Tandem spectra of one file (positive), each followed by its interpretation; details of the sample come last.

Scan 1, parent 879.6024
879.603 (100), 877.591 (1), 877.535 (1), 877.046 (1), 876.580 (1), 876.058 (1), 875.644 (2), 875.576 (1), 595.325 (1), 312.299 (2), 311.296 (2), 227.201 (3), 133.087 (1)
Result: Tentative composition C44H88NaO15+. This ion alone may not settle the call. tR 470 s.

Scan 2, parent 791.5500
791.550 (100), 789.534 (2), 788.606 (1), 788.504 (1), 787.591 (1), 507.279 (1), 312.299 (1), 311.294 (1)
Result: Tentative composition C41H80N2O10P+. A better scan would help confirm this. tR 471 s.

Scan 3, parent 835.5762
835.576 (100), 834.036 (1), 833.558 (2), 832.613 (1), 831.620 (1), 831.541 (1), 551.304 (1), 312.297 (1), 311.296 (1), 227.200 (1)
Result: Tentative composition C42H84NaO14+. This ion alone may not settle the call. tR 471 s.

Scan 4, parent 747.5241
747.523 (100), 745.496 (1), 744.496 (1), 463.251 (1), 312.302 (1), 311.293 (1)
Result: Tentatively CCCCCCCCCCCCCCCCCC(=O)OCCOCCOCCOCCOCCOCCOCCOCCOCCOCCO or a related isomer (C38H76O12, [M+Na]+). (p = 0.57). tR 471 s.
Annotated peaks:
311.293 C20H39O2+
463.251 C20H40NaO10+
747.523 precursor
Structure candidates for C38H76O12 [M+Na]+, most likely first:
CCCCCCCCCCCCCCCCCC(=O)OCCOCCOCCOCCOCCOCCOCCOCCOCCOCCO: 57%
not listed: 43%

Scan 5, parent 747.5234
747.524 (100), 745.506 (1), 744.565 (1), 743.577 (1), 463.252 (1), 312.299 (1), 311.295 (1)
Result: Tentatively CCCCCCCCCCCCCCCCCC(=O)OCCOCCOCCOCCOCCOCCOCCOCCOCCOCCO or a related isomer (C38H76O12, [M+Na]+). tR 472 s.

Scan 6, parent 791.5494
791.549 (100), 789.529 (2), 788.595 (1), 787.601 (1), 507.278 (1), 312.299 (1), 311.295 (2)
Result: Composition C40H80NaO13+; not identified further. This ion alone may not settle the call. tR 472 s.

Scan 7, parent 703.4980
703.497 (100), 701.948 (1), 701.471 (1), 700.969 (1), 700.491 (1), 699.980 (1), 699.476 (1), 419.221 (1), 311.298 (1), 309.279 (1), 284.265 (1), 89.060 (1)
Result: Tentative composition C36H72NaO11+. A better scan would help confirm this. tR 472 s.

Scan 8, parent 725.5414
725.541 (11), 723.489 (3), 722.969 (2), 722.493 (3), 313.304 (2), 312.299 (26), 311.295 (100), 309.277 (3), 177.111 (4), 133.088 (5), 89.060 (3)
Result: Tentatively CCCCCCCCCCCCCCCCCC(=O)OCCOCCOCCOCCOCCOCCOCCOCCOCCOCCO or a related isomer (C38H76O12, [M+H]+). (p = 0.58). tR 472 s.
Annotated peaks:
177.111 C8H17O4+
311.295 C20H39O2+
725.541 precursor
Structure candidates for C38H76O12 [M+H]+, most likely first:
CCCCCCCCCCCCCCCCCC(=O)OCCOCCOCCOCCOCCOCCOCCOCCOCCOCCO: 58%
not listed: 42%

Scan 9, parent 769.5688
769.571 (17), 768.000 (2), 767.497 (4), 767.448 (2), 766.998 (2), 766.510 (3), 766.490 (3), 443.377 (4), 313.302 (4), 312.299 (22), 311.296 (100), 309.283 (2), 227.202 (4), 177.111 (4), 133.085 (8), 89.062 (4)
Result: Composition C40H81O13+; not identified further. A better scan would help confirm this. tR 472 s.

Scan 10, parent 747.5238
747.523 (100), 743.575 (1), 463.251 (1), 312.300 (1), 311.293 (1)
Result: Tentatively CCCCCCCCCCCCCCCCCC(=O)OCCOCCOCCOCCOCCOCCOCCOCCOCCOCCO or a related isomer (C38H76O12, [M+Na]+). (p = 0.60). tR 473 s.
Annotated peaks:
311.293 C20H39O2+
463.251 C20H40NaO10+
747.523 precursor
Structure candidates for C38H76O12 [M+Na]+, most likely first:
CCCCCCCCCCCCCCCCCC(=O)OCCOCCOCCOCCOCCOCCOCCOCCOCCOCCO: 60%
not listed: 40%

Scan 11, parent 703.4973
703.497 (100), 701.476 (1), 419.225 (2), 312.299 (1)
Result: Tentatively CCCCCCCCCCCCCCCCCC(=O)OCCOCCOCCOCCOCCOCCOCCOCCOCCO or a related isomer (C36H72O11, [M+Na]+). Likely class: Fatty Acyls. (p = 0.51). tR 473 s.
Annotated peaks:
419.225 C18H36NaO9+
703.497 precursor
Structure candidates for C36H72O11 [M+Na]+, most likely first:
CCCCCCCCCCCCCCCCCC(=O)OCCOCCOCCOCCOCCOCCOCCOCCOCCO: 51%
not listed: 49%

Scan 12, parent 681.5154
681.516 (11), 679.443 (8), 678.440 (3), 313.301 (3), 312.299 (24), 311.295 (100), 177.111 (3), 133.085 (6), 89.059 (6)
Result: C36H73O11+; most likely C36H72O11 as [M+H]+. No structure assigned. A better scan would help confirm this. (p = 0.77). tR 475 s.
Annotated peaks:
89.059 C4H9O2+
311.295 C20H39O2+
681.516 precursor
Structure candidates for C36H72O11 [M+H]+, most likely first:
CCCCCCCCCCCCCCCCCC(=O)OCCOCCOCCOCCOCCOCCOCCOCCOCCO: 28%
not listed: 72%

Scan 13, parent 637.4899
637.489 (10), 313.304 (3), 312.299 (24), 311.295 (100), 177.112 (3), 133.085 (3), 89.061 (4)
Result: Tentatively CCCCCCCCCCCCCCCCCC(=O)OCCOCCOCCOCCOCCOCCOCCOCCO or a related isomer (C34H68O10, [M+H]+). Likely class: Fatty Acyls. (p = 0.64). tR 475 s.
Annotated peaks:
311.295 C20H39O2+
637.489 precursor
Structure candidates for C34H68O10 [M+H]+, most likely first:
CCCCCCCCCCCCCCCCCC(=O)OCCOCCOCCOCCOCCOCCOCCOCCO: 64%
not listed: 36%

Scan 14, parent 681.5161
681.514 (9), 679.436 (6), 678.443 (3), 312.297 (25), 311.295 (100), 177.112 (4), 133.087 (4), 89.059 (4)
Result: C36H73O11+; most likely C36H72O11 as [M+H]+. No structure assigned. A better scan would help confirm this. (p = 0.75). tR 476 s.
Annotated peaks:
177.112 C8H17O4+
311.295 C20H39O2+
681.514 precursor
Structure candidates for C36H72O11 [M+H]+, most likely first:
CCCCCCCCCCCCCCCCCC(=O)OCCOCCOCCOCCOCCOCCOCCOCCOCCO: 28%
not listed: 72%

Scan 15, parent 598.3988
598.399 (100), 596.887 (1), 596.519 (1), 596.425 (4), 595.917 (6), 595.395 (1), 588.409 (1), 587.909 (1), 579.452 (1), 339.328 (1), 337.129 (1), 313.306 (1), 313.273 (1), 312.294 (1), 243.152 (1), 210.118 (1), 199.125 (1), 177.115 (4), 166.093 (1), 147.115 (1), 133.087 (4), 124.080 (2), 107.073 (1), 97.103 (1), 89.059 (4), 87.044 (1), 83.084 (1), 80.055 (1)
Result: By mass alone: 89.059 C4H9O2+, 87.044 C4H7O2+. Formula: undetermined. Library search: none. tR 481 s.

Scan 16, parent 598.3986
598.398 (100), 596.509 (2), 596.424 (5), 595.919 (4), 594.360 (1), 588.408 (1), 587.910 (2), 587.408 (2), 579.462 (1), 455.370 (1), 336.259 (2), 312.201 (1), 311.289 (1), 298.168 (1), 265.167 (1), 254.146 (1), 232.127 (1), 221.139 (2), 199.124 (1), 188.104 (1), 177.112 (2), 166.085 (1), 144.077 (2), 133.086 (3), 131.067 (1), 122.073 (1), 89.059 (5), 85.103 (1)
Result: By mass alone: 89.059 C4H9O2+. Formula: undetermined. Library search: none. tR 482 s.

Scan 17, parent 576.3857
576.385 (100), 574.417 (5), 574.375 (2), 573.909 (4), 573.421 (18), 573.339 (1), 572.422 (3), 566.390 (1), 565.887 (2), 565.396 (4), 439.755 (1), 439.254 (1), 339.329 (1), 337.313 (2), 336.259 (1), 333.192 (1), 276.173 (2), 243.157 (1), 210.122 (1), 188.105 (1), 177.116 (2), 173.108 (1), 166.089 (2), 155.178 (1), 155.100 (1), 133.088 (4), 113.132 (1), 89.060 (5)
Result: By mass alone: 113.132 C8H17+, 89.060 C4H9O2+. Formula: undetermined. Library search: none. tR 482 s.

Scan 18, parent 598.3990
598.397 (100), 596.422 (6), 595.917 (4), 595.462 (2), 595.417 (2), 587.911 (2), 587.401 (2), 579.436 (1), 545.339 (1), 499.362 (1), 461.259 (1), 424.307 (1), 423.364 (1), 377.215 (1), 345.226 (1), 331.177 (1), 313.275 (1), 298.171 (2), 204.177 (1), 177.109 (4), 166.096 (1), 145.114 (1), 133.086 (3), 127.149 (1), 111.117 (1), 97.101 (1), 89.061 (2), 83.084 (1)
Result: By mass alone: 111.117 C8H15+, 97.101 C7H13+. Formula: undetermined. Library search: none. tR 483 s.

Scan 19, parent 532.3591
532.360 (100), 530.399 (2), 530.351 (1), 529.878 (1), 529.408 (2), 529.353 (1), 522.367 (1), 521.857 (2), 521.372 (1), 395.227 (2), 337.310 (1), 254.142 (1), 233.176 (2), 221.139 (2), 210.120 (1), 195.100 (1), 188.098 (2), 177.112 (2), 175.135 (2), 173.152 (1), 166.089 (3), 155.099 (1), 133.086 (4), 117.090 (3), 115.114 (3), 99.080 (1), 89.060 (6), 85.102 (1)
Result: By mass alone: 99.080 C6H11O+, 89.060 C4H9O2+, 85.102 C6H13+. Formula: undetermined. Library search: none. tR 485 s.
